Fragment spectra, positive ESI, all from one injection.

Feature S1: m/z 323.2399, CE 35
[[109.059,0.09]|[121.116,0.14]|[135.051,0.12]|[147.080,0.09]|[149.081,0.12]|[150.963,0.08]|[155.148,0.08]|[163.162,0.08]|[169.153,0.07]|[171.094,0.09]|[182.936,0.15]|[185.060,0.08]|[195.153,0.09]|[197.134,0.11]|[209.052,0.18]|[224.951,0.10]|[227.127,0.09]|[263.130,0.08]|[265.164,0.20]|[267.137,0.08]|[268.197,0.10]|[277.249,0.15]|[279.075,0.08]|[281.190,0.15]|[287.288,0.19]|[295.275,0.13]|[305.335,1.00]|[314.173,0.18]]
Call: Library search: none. Formula: undetermined. RT = 4282 s

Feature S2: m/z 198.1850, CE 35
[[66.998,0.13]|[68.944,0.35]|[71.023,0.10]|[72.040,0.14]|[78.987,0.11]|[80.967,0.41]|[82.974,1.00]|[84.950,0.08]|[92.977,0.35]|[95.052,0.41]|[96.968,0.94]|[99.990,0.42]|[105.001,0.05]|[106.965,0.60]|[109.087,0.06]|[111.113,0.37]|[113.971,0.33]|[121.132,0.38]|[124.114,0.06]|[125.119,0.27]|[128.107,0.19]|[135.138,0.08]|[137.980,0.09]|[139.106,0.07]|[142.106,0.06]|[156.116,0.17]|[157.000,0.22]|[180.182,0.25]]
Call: Ion formula probably C12H24NO+. This scan alone may not settle the call. Much of the strong signal is not assigned to this ion. The spectrum may be mixed. RT = 4282 s

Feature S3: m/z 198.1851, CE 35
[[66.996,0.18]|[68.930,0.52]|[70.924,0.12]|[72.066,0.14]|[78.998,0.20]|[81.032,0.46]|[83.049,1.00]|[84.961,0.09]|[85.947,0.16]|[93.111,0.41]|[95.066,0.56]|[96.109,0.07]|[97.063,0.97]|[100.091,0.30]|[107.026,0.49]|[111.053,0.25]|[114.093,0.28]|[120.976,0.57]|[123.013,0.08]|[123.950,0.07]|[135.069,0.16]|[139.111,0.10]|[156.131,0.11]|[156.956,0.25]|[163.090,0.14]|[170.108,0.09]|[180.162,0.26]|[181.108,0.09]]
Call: Ion formula probably C12H24NO+. Much of the strong signal is not assigned to this ion. RT = 4285 s

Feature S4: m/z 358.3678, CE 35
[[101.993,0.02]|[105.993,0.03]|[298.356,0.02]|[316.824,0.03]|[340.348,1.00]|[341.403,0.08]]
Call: Ion formula probably C22H48NO2+. Much of the strong signal is not assigned to this ion. RT = 4295 s

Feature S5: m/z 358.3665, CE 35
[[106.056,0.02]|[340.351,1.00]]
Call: Ion formula probably C22H48NO2+. This scan alone may not settle the call. RT = 4300 s

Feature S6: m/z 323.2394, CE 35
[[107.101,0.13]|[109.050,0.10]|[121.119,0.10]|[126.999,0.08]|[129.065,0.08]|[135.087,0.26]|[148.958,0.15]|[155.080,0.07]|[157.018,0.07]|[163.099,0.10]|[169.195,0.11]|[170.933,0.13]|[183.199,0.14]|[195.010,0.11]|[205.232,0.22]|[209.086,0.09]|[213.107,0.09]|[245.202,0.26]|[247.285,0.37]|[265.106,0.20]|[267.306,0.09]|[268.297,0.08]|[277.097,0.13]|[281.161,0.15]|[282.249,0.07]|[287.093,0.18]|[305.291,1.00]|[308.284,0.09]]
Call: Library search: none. Formula: undetermined. By mass alone: 169.195 C12H25+, 109.050 C3H9O4+. RT = 4302 s

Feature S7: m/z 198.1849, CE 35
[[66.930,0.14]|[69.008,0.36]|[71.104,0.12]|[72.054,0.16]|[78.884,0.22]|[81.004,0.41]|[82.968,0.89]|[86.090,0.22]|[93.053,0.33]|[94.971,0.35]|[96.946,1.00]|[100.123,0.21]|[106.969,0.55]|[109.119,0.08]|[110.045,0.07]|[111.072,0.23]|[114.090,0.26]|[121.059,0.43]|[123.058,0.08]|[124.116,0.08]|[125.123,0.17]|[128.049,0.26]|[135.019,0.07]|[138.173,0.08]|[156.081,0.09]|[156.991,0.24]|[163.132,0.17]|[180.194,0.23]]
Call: Ion formula probably C12H24NO+. Much of the strong signal is not assigned to this ion. RT = 4311 s

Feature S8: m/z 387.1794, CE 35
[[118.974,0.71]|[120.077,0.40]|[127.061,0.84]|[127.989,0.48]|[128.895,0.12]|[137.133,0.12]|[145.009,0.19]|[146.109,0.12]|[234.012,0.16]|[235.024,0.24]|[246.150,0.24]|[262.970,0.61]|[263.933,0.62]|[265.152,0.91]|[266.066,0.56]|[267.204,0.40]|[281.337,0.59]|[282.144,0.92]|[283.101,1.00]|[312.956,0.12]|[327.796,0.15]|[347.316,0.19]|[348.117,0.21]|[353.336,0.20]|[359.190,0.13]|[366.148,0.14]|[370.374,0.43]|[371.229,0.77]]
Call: Ion formula probably C22H27O6+. Much of the strong signal is not assigned to this ion. RT = 4342 s

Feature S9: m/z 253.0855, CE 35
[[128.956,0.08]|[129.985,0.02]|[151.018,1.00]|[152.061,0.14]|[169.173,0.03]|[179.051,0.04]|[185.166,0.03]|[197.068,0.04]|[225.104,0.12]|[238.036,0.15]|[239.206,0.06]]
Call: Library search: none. Ranked ion formulas (unconfirmed): C16H13O3+, score 0.29. RT = 4369 s

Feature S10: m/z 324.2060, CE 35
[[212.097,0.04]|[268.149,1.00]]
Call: Ion formula probably C20H26N3O+. This scan alone may not settle the call. Much of the strong signal is not assigned to this ion. RT = 4420 s

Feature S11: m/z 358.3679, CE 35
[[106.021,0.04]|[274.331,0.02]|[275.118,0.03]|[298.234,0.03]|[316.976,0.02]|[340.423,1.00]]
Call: Ion formula probably C22H48NO2+. Much of the strong signal is not assigned to this ion. RT = 4422 s

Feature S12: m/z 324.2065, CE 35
[[212.122,0.03]|[268.183,1.00] [C19H24O+•]]
Call: Ion formula probably C20H26N3O+. (p = 0.87). RT = 4424 s

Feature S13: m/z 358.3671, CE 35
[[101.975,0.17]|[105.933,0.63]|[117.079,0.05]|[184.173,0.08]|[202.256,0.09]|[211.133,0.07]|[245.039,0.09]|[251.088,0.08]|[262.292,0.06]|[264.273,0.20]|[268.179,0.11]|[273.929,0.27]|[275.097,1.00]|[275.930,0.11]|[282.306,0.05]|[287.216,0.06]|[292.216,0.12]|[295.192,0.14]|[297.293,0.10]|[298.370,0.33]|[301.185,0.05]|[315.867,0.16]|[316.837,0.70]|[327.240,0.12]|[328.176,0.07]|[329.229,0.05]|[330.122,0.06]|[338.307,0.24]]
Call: Ion formula probably C22H48NO2+. This scan alone may not settle the call. Much of the strong signal is not assigned to this ion. RT = 4428 s

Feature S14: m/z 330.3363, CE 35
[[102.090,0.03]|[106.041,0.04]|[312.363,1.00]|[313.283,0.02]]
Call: Ion formula probably C20H44NO2+. Much of the strong signal is not assigned to this ion. RT = 4432 s

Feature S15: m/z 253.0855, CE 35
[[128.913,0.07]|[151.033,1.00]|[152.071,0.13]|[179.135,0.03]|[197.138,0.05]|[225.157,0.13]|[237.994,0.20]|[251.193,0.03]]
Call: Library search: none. Ranked ion formulas (unconfirmed): C8H17N2O5S+, score 0.17. RT = 4440 s

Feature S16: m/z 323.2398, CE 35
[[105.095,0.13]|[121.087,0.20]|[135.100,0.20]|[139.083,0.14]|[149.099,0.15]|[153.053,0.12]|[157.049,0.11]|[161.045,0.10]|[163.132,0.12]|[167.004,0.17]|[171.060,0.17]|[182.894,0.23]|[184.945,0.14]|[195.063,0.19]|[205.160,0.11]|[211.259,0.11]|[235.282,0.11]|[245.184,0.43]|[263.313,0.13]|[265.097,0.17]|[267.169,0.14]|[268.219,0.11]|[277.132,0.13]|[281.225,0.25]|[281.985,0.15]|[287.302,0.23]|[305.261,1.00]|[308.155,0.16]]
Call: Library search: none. Formula: undetermined. RT = 4447 s

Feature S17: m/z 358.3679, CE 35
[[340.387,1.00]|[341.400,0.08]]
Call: Ion formula probably C22H48NO2+. Much of the strong signal is not assigned to this ion. RT = 4477 s

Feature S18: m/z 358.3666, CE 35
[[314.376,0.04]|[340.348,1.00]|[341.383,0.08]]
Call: Ion formula probably C22H48NO2+. This scan alone may not settle the call. Much of the strong signal is not assigned to this ion. RT = 4479 s

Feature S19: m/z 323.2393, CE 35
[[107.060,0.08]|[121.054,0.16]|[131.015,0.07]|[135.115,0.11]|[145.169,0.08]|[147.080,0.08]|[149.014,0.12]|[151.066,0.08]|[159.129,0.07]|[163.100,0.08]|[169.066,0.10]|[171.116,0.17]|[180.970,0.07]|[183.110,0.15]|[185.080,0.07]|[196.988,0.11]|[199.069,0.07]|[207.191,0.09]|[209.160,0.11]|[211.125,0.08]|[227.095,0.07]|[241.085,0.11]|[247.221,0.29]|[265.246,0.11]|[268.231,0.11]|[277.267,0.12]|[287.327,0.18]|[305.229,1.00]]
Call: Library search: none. Formula: undetermined. Losses from the precursor: H2O to 305.229. By mass alone: 145.169 C8H21N2+, 107.060 C6H7N2+. RT = 4481 s

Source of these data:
Instrument: LTQ-FT (Thermo Fisher Scientific)
This injection: a blank or control run
Title: LC-MS analysis of parsley
